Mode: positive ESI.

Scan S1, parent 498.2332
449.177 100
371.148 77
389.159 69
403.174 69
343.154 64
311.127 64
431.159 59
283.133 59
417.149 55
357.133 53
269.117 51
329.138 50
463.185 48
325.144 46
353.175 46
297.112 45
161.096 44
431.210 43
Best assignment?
Assigned ions: 353.175 C22H25O4+, 269.117 C17H17O3+. Best ion formula, uncertain: C24H36NO10+. Elutes at 513 s.

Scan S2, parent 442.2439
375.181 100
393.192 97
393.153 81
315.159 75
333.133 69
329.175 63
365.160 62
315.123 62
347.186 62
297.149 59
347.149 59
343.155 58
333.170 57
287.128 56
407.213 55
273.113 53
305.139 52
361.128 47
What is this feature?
Assigned ions: 393.192 C21H29O7+, 375.181 C21H27O6+, 365.160 C19H25O7+, 347.186 C20H27O5+, 329.175 C20H25O4+, 315.159 C19H23O4+. Ion C22H36NO8+, likely [M+NH4]+ of C22H32O8; structure open. Elutes at 517 s.

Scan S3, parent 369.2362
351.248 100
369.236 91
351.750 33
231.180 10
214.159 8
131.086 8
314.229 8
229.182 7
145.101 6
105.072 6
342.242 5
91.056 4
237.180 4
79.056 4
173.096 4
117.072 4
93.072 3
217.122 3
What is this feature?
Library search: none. Formula: undetermined. Small ions: 145.101 C11H13+, 131.086 C10H11+. Elutes at 512 s.

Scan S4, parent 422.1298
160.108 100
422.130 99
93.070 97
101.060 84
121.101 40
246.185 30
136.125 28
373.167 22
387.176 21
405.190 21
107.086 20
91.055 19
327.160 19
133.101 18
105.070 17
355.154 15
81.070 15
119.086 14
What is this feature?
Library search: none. Ranked ion formulas (unconfirmed): C20H25ClN3O3S+ 0.14. Small ions: 160.108 C6H14N3O2+, 101.060 C5H9O2+, 93.070 C7H9+. Elutes at 512 s.

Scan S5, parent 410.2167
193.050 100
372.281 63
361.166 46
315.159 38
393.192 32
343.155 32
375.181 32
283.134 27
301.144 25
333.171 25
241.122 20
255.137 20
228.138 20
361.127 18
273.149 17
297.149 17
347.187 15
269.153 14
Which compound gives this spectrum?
Peaks explained: 361.166 C20H25O6+, 193.050 C10H9O4+. Ion C21H32NO7+, likely [M+NH4]+ of C21H28O7; structure open. (p = 0.89). Elutes at 513 s.

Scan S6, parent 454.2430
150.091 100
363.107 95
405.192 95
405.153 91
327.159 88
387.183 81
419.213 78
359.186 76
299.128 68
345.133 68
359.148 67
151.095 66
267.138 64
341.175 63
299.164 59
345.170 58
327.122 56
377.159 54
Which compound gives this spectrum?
Fragment formulas: 405.192 C22H29O7+, 327.159 C20H23O4+, 150.091 C9H12NO+. Best ion formula, uncertain: C23H36NO8+. Elutes at 514 s.

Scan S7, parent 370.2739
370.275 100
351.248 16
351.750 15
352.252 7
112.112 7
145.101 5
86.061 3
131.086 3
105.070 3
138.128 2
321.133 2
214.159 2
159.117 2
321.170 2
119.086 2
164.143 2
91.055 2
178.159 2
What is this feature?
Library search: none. Formula: undetermined. Small ions: 145.101 C11H13+, 112.112 C7H14N+, 86.061 C4H8NO+. Elutes at 512 s.

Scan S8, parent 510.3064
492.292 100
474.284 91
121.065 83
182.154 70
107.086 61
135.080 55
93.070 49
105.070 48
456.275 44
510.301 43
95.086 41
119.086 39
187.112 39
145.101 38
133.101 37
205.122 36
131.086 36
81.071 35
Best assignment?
Main product ions: 182.154 C11H20NO+, 135.080 C9H11O+, 121.065 C8H9O+, 107.086 C8H11+. Ion C27H44NO8+, likely [M+H]+ of C27H43NO8; structure open. (p = 0.70). Elutes at 521 s.

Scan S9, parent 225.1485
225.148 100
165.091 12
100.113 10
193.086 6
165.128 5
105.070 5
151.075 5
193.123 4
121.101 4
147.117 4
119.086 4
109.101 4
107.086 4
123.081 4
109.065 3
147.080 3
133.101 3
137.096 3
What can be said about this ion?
Fragment formulas: 165.128 C11H17O+, 165.091 C10H13O2+, 151.075 C9H11O2+, 105.070 C8H9+. Ion C13H21O3+, likely [M+H]+ of C13H20O3; structure open. (p = 0.76). Elutes at 511 s.

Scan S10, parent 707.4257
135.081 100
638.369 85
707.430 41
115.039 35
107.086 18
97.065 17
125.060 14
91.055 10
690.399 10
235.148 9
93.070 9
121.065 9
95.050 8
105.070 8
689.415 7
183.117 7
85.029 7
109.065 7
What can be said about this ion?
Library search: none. Ranked ion formulas (unconfirmed): C33H63N4O10S+ 0.23. Small ions: 135.081 C9H11O+, 115.039 C5H7O3+, 107.086 C8H11+. Elutes at 515 s.

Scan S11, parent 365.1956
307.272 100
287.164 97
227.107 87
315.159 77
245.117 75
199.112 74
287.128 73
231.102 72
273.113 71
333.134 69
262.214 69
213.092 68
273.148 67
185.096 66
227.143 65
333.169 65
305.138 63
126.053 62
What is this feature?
Fragments: 315.159 C19H23O4+, 287.164 C18H23O3+, 287.128 C17H19O4+, 245.117 C15H17O3+, 231.102 C14H15O3+, 199.112 C14H15O+. Ion C20H29O6+, likely [M+H]+ of C20H28O6; structure open. (p = 0.84). Elutes at 513 s.

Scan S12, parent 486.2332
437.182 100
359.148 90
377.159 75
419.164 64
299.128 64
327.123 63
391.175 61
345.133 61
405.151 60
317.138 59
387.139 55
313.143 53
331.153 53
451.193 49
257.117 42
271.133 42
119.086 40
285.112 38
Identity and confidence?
Fragment formulas: 437.182 C22H29O9+, 257.117 C16H17O3+. Ion C23H36NO10+, likely [M+NH4]+ of C23H32O10; structure open. Elutes at 514 s.

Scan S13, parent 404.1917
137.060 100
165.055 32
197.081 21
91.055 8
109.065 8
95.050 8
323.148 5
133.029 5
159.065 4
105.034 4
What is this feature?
Peaks explained: 197.081 C10H13O4+, 165.055 C9H9O3+, 137.060 C8H9O2+, 91.055 C7H7+. Best ion formula, uncertain: C18H30NO9+. (p = 0.56). Elutes at 525 s.

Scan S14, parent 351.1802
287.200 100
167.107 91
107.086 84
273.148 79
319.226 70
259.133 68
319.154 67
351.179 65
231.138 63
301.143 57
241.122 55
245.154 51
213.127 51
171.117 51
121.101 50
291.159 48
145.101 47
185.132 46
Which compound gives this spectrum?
Peaks explained: 273.148 C17H21O3+, 259.133 C16H19O3+, 167.107 C10H15O2+, 107.086 C8H11+. Ion formula C19H27O6+; adduct and structure open. (p = 0.99). Elutes at 524 s.

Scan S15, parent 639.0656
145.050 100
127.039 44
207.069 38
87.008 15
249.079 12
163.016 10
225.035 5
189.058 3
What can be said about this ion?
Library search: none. Formula: undetermined. Small ions: 127.039 C6H7O3+, 87.008 C3H3O3+. Elutes at 517 s.

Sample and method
Source given for the study: environmental samples
Mass spectrometer: Q Exactive
Preparation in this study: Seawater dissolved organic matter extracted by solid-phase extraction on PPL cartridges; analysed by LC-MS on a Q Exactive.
Extract: solid-phase extraction, PPL cartridge
Setting: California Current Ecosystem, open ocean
Material: seawater dissolved organic matter
Title: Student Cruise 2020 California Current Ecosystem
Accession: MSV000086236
